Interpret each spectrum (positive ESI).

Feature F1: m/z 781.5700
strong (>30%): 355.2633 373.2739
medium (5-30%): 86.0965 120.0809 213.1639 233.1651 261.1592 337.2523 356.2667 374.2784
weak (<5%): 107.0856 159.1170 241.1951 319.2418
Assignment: Low-mass fragments fit 120.0809 C8H10N+, 86.0965 C5H12N+. Retention 225 s.

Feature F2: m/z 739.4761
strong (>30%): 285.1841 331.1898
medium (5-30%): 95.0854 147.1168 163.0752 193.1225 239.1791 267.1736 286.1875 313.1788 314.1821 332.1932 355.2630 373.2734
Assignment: Low-mass fragments fit 147.1168 C11H15+, 95.0854 C7H11+. Retention 247 s.

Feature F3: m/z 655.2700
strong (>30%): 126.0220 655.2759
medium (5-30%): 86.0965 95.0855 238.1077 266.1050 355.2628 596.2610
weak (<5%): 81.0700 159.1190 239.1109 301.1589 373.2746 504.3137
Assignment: Low-mass fragments fit 95.0855 C7H11+, 86.0965 C5H12N+, 81.0700 C6H9+. Retention 258 s.

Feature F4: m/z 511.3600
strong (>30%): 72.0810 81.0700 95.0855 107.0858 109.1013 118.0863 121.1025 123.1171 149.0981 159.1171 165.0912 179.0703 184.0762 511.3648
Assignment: Low-mass fragments fit 159.1171 C12H15+, 123.1171 C9H15+, 118.0863 C5H12NO2+, 109.1013 C8H13+, 107.0858 C8H11+, 95.0855 C7H11+, 81.0700 C6H9+, 72.0810 C4H10N+. Retention 283 s.

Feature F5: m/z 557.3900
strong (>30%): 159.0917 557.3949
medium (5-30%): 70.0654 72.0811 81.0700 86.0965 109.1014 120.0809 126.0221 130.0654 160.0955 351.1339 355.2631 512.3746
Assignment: Low-mass fragments fit 130.0654 C9H8N+, 120.0809 C8H10N+, 109.1014 C8H13+, 86.0965 C5H12N+, 81.0700 C6H9+, 72.0811 C4H10N+, 70.0654 C4H8N+. Retention 227 s.

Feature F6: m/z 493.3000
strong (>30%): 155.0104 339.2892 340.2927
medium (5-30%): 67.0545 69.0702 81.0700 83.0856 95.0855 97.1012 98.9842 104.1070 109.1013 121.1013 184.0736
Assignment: Low-mass fragments fit 121.1013 C9H13+, 109.1013 C8H13+, 104.1070 C5H14NO+, 97.1012 C7H13+, 95.0855 C7H11+, 83.0856 C6H11+, 81.0700 C6H9+, 69.0702 C5H9+, 67.0545 C5H7+. Retention 334 s.

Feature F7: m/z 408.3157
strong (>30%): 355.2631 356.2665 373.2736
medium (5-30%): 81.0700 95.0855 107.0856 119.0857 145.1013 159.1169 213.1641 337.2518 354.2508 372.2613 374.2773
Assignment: Low-mass fragments fit 159.1169 C12H15+, 145.1013 C11H13+, 119.0857 C9H11+, 107.0856 C8H11+, 95.0855 C7H11+, 81.0700 C6H9+. Retention 224 s.

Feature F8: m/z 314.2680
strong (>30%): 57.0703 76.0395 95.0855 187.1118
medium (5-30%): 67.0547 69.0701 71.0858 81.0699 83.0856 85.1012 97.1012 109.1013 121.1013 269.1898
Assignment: Tentatively N-palmitoylglycine, CCCCCCCCCCCCCCCC(=O)NCC(=O)O or a related isomer (C18H35NO3, [M+H]+). Retention 336 s.
Peak formulas, by exact mass: 57.0703 C4H9+; 67.0547 C5H7+; 69.0701 C5H9+; 71.0858 C5H11+; 76.0395 C2H6NO2+; 81.0699 C6H9+; 83.0856 C6H11+; 85.1012 C6H13+; 95.0855 C7H11+; 97.1012 C7H13+; 109.1013 C8H13+; 121.1013 C9H13+ loss of C9H23NO3
Chance of each structure for C18H35NO3 [M+H]+: N-palmitoylglycine, CCCCCCCCCCCCCCCC(=O)NCC(=O)O 44%; not listed 56%

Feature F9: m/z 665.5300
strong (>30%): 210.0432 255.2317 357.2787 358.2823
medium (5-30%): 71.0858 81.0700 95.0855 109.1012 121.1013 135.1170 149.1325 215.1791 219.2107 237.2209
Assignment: Low-mass fragments fit 149.1325 C11H17+, 135.1170 C10H15+, 121.1013 C9H13+, 109.1012 C8H13+, 95.0855 C7H11+, 81.0700 C6H9+, 71.0858 C5H11+. Retention 315 s.

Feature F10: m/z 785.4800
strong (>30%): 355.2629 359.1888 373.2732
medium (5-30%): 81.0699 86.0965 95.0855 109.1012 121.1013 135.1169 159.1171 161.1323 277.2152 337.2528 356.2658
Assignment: Low-mass fragments fit 161.1323 C12H17+, 159.1171 C12H15+, 135.1169 C10H15+, 121.1013 C9H13+, 109.1012 C8H13+, 95.0855 C7H11+, 86.0965 C5H12N+, 81.0699 C6H9+. Retention 243 s.

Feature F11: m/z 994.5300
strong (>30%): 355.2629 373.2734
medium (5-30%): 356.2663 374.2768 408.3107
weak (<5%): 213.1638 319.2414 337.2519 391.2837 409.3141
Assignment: Ion formula probably C48H84NO16S2+. Another ion of the same compound would help confirm this. Retention 222 s.
Peak formulas, by exact mass: 213.1638 C16H21+; 337.2519 C24H33O+; 355.2629 C24H35O2+; 373.2734 C24H37O3+; 391.2837 C24H39O4+; 408.3107 C24H42NO4+

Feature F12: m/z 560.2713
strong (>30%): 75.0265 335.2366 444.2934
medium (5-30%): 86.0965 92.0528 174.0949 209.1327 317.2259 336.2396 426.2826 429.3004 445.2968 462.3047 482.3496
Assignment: C27H46NO7S2+; most likely C27H45NO7S2 as [M+H]+. No structure assigned. Retention 226 s.
Peak formulas, by exact mass: 75.0265 C3H7S+; 86.0965 C5H12N+; 92.0528 C3H10NS+; 174.0949 C8H16NOS+; 209.1327 C16H17+; 317.2259 C24H29+; 335.2366 C24H31O+; 426.2826 C23H40NO6+ loss of C4H6OS2; 429.3004 C24H45O4S+ loss of C3HNO3S; 462.3047 C27H44NO3S+ loss of H2O4S
Chance of each structure for C27H45NO7S2 [M+H]+: CSCCNC(=O)CCC(C)C1CCC2C3C(=O)CC4CC(OS(=O)(=O)O)CCC4(C)C3CC(O)C12C (in silico) 15%; not listed 85%

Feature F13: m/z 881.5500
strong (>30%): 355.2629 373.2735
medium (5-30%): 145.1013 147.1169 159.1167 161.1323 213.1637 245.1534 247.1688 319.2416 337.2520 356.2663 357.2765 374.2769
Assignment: Low-mass fragments fit 161.1323 C12H17+, 159.1167 C12H15+, 147.1169 C11H15+, 145.1013 C11H13+. Retention 262 s.

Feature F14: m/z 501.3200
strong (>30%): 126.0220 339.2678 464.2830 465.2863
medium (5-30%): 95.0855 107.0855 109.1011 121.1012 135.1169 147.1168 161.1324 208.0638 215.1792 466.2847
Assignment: Neutral losses: H2O + NH3 to 466.2847, C6H10O5 to 339.2678. Low-mass fragments fit 161.1324 C12H17+, 147.1168 C11H15+, 135.1169 C10H15+, 121.1012 C9H13+, 109.1011 C8H13+, 107.0855 C8H11+, 95.0855 C7H11+. Retention 245 s.

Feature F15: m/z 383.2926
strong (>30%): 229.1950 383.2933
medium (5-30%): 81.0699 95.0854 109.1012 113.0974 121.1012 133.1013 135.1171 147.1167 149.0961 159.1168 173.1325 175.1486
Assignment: Low-mass fragments fit 173.1325 C13H17+, 159.1168 C12H15+, 147.1167 C11H15+, 135.1171 C10H15+, 133.1013 C10H13+, 121.1012 C9H13+, 109.1012 C8H13+, 95.0854 C7H11+, 81.0699 C6H9+. Retention 342 s.

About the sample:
Sample origin: Mus musculus
Instrument: Q Exactive
Treatment: air (control)
Method: RPLC positive mode Q Exactive
Health: healthy
Material: feces
Genotype: Ldlr knockout
Time: age 14 weeks
Medium: high-fat diet
Data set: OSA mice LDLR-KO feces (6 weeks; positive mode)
